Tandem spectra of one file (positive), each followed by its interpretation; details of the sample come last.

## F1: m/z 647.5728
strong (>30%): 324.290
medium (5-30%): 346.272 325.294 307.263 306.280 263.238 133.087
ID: Best ion formula, uncertain: C40H75N2O4+. Confidence 0.62. tR 7.3 min.
Annotated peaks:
  306.280 C20H36NO+
  307.263 C20H35O2+
  324.290 C20H38NO2+

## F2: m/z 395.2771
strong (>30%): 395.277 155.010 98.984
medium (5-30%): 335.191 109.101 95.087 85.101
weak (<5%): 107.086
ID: Low-mass fragments fit 109.101 C8H13+, 85.101 C6H13+. Tentative formulas, best first: C21H40NaO5+, score 0.13. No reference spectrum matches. tR 7.1 min.

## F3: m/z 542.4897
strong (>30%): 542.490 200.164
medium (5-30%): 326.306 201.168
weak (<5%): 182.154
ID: Best ion formula, uncertain: C31H64N3O4+. Confidence 0.58. tR 7.1 min.
Annotated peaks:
  182.154 C11H20NO+
  200.164 C11H22NO2+
  326.306 C20H40NO2+
  542.490 C31H64N3O4+ precursor

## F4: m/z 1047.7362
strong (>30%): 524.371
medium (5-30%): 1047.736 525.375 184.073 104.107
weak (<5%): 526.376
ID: Composition C52H109N2O14P2+; not identified further. Much of the strong signal is not assigned to this ion. tR 7.2 min.

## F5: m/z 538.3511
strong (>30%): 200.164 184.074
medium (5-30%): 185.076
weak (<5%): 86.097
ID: Likely formula C26H52NO8P ([M+H]+, ion C26H53NO8P+). Confidence 0.89. tR 7.0 min.
Annotated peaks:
  86.097 C5H12N+
  200.164 C11H22NO2+

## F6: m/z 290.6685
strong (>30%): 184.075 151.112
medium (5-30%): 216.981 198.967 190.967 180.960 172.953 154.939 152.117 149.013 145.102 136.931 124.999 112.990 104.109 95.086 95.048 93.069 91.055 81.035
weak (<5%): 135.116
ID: No formula scored well. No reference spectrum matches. tR 7.2 min.

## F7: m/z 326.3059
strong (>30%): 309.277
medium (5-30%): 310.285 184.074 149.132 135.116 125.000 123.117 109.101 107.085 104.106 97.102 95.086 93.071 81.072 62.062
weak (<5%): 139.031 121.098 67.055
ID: Composition C20H40NO2+; not identified further. tR 7.1 min.

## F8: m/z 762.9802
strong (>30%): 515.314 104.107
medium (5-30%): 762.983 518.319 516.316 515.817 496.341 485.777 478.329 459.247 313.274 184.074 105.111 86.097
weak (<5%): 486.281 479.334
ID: Low-mass fragments fit 104.107 C5H14NO+, 86.097 C5H12N+. Possible markers: 104.107 (choline). No formula scored well. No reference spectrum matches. tR 6.6 min.

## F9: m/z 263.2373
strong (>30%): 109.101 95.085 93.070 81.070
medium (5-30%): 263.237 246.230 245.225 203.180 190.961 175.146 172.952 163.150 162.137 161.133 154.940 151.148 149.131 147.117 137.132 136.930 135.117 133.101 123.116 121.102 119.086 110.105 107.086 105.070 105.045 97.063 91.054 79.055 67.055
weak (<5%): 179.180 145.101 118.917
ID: Composition C18H31O+; not identified further. Likely class: Fatty Acyls. Confidence 1.00. tR 6.8 min.
Annotated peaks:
  67.055 C5H7+ (loss of C13H24O)
  79.055 C6H7+ (loss of C12H24O)
  81.070 C6H9+ (loss of C12H22O)
  91.054 C7H7+ (loss of C11H24O)
  93.070 C7H9+ (loss of C11H22O)
  95.085 C7H11+ (loss of C11H20O)
  105.070 C8H9+ (loss of C10H22O)
  107.086 C8H11+ (loss of C10H20O)
  109.101 C8H13+ (loss of C10H18O)
  119.086 C9H11+ (loss of C9H20O)
  121.102 C9H13+ (loss of C9H18O)
  123.116 C9H15+ (loss of C9H16O)
  133.101 C10H13+ (loss of C8H18O)
  135.117 C10H15+ (loss of C8H16O)
  137.132 C10H17+ (loss of C8H14O)
  147.117 C11H15+ (loss of C7H16O)
  151.148 C11H19+ (loss of C7H12O)
  161.133 C12H17+ (loss of C6H14O)
  179.180 C13H23+ (loss of C5H8O)
  203.180 C15H23+ (loss of C3H8O)
  263.237 C18H31O+ precursor

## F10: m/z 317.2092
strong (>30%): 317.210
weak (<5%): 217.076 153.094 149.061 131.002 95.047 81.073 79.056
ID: Composition C18H30NaO3+; not identified further. Another ion of the same compound would help confirm this. tR 6.9 min.

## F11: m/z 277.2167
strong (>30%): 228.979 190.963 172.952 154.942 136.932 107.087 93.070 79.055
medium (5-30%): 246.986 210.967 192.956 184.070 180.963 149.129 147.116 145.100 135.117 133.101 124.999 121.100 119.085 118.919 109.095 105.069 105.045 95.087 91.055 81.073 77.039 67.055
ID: Composition C18H29O2+; not identified further. Much of the strong signal is not assigned to this ion. tR 6.4 min.

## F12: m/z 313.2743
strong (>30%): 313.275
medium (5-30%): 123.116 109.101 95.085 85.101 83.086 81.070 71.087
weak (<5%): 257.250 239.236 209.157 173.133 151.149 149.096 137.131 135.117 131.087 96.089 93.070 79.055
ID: Likely the lipid MG 16:0 (C19H38O4, [M+H-H2O]+). Confidence 0.76. tR 6.7 min.
Annotated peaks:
  79.055 C6H7+
  81.070 C6H9+
  83.086 C6H11+
  85.101 C6H13+
  93.070 C7H9+
  95.085 C7H11+
  109.101 C8H13+
  123.116 C9H15+ (loss of C10H22O3)
  131.087 C10H11+ (loss of C9H26O3)
  135.117 C10H15+ (loss of C9H22O3)
  149.096 C10H13O+ (loss of C9H24O2)
  313.275 C19H37O3+ precursor

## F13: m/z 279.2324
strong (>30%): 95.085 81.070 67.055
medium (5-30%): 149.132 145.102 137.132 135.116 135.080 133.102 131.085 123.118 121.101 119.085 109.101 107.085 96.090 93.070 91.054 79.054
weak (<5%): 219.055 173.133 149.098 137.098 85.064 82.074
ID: Likely the lipid FA 18:3 (C18H30O2, [M+H]+). Confidence 0.80. tR 7.7 min.
Annotated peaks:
  67.055 C5H7+
  79.054 C6H7+
  81.070 C6H9+ (loss of C12H22O2)
  85.064 C5H9O+ (loss of C13H22O)
  91.054 C7H7+ (loss of C11H24O2)
  93.070 C7H9+ (loss of C11H22O2)
  95.085 C7H11+ (loss of C11H20O2)
  107.085 C8H11+ (loss of C10H20O2)
  109.101 C8H13+ (loss of C10H18O2)
  119.085 C9H11+ (loss of C9H20O2)
  121.101 C9H13+ (loss of C9H18O2)
  123.118 C9H15+ (loss of C9H16O2)
  131.085 C10H11+ (loss of C8H20O2)
  135.080 C9H11O+ (loss of C9H20O)
  135.116 C10H15+ (loss of C8H16O2)
  137.132 C10H17+ (loss of C8H14O2)
  145.102 C11H13+ (loss of C7H18O2)
  149.132 C11H17+ (loss of C7H14O2)

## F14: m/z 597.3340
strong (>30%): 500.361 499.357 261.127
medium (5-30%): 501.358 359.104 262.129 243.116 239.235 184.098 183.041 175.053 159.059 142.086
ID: Tentatively hexadecanoyl-4'-phosphopantetheine, CCCCCCCCCCCCCCCC(=O)SCCNC(=O)CCNC(=O)C(O)C(C)(C)COP(=O)(O)O or a related isomer (C27H53N2O8PS, [M+H]+). Confidence 0.64. tR 7.6 min.
Annotated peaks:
  142.086 C7H12NO2+
  159.059 C6H11N2OS+
  175.053 C6H11N2O2S+
  183.041 C5H12O5P+
  184.098 C9H14NO3+
  243.116 C11H19N2O2S+
  359.104 C11H24N2O7PS+
  499.357 C27H51N2O4S+ (loss of H3PO4)
Possible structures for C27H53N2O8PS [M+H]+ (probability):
  hexadecanoyl-4'-phosphopantetheine, CCCCCCCCCCCCCCCC(=O)SCCNC(=O)CCNC(=O)C(O)C(C)(C)COP(=O)(O)O (64%)
  something else (36%)

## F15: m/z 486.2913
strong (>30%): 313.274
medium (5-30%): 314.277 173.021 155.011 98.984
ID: A weak lead: LPG 16:0, C22H45O9P, [M+H]+. What was isolated is the M+1 isotope of that ion. Confidence 0.58. tR 6.7 min.

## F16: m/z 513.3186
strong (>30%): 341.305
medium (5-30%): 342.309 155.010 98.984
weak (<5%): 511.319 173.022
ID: Likely the lipid LPG 18:0 (C24H49O9P, [M+H]+). Confidence 0.74. tR 7.5 min.
Annotated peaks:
  98.984 H4O4P+
  155.010 C3H8O5P+
  173.022 C3H10O6P+
  341.305 C21H41O3+ (loss of C3H9O6P)

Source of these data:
Source given for the study: food metagenome
Instrument: maXis
Preparation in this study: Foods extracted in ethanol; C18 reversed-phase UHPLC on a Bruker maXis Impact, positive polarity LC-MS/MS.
This injection: material: food; method: C18 RP-UHPLC, positive mode, maXis Impact; extract: ethanol; dose: 1x dilution
Project: FOOD Project - Plate 1
Tags: Global FoodOmics, plate_1, simple and complex
